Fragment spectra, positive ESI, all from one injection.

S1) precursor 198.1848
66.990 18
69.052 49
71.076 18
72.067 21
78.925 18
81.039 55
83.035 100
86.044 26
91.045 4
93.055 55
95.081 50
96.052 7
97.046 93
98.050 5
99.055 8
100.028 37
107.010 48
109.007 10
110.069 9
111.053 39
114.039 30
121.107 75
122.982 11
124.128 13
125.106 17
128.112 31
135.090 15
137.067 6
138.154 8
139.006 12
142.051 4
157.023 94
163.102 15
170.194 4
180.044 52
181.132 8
Tentative composition C12H24NO+. Much of the strong signal is not assigned to this ion. Retention 8.2 min. Energy setting: 35.

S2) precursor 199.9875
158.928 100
Likely inorganic or metal-containing ion. This scan alone may not settle the call. Confidence 0.78. Retention 8.3 min. Energy setting: 35.

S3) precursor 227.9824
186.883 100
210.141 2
Likely inorganic or metal-containing ion. Confidence 0.65. Retention 8.3 min. Energy setting: 35.

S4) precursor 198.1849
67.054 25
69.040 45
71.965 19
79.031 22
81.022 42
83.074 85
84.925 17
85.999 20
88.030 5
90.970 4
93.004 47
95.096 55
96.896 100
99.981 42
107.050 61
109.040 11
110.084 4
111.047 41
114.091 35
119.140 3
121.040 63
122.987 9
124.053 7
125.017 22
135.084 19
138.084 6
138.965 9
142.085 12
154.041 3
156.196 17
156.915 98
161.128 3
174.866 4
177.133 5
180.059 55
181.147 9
Tentative composition C12H24NO+. Much of the strong signal is not assigned to this ion. Retention 8.3 min. Energy setting: 35.

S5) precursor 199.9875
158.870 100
Likely inorganic or metal-containing ion. This scan alone may not settle the call. Confidence 0.78. Retention 8.3 min. Energy setting: 35.

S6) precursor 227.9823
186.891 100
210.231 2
Likely inorganic or metal-containing ion. This scan alone may not settle the call. Confidence 0.78. The spectrum may be mixed. Retention 8.3 min. Energy setting: 35.

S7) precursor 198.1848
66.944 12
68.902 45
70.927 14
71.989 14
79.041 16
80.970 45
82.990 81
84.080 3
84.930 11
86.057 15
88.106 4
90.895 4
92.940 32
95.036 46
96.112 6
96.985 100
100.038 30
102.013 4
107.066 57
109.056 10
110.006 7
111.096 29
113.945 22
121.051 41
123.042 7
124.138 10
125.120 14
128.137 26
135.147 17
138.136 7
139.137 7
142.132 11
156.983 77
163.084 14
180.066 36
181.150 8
Tentative composition C12H24NO+. This scan alone may not settle the call. Much of the strong signal is not assigned to this ion. Retention 8.3 min. Energy setting: 35.

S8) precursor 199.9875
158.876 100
Likely inorganic or metal-containing ion. Confidence 0.65. Retention 8.3 min. Energy setting: 35.

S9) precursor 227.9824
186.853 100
Likely inorganic or metal-containing ion. This scan alone may not settle the call. Confidence 0.78. Retention 8.3 min. Energy setting: 35.

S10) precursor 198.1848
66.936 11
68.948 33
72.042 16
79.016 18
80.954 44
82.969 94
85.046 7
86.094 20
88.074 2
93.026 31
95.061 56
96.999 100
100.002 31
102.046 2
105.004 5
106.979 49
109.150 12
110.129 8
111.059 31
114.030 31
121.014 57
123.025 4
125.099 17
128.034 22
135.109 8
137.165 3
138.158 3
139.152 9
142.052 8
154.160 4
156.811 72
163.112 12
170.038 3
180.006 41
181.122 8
Tentative composition C12H24NO+. This scan alone may not settle the call. Much of the strong signal is not assigned to this ion. Retention 8.3 min. Energy setting: 35.

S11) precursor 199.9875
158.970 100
Likely inorganic or metal-containing ion. This scan alone may not settle the call. Confidence 0.78. Retention 8.4 min. Energy setting: 35.

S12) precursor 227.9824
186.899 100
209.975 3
Likely inorganic or metal-containing ion. This scan alone may not settle the call. Confidence 0.78. Retention 8.4 min. Energy setting: 35.

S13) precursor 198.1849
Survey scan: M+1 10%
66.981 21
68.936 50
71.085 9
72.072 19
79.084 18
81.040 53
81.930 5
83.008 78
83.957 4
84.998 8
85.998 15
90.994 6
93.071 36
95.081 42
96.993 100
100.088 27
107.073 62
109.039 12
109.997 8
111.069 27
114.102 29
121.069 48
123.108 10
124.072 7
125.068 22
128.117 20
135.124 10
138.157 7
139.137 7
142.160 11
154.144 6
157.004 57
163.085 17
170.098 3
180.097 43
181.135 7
Tentative composition C12H24NO+. Much of the strong signal is not assigned to this ion. Retention 8.4 min. Energy setting: 35.

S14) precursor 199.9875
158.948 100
Likely inorganic or metal-containing ion. This scan alone may not settle the call. Confidence 0.78. Retention 8.4 min. Energy setting: 35.

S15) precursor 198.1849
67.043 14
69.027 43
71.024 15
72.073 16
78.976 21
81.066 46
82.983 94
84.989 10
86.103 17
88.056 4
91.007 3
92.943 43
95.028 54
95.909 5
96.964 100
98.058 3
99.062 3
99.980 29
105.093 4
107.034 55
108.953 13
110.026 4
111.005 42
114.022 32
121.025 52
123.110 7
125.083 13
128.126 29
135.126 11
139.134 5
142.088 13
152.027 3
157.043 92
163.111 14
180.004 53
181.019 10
Tentative composition C12H24NO+. This scan alone may not settle the call. Much of the strong signal is not assigned to this ion. Retention 8.4 min. Energy setting: 35.

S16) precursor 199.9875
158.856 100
Likely inorganic or metal-containing ion. This scan alone may not settle the call. Confidence 0.78. Retention 8.4 min. Energy setting: 35.

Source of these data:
Listed for the study as a whole: Petroselinum crispum, blank sample
Acquired on: LTQ-FT (Thermo Fisher Scientific)
This injection: tissue: shoot; organism: Petroselinum crispum; cultivar: Paramount; treatment: cultivation shelf grown, 34S labeled
Title: LC-MS analysis of parsley
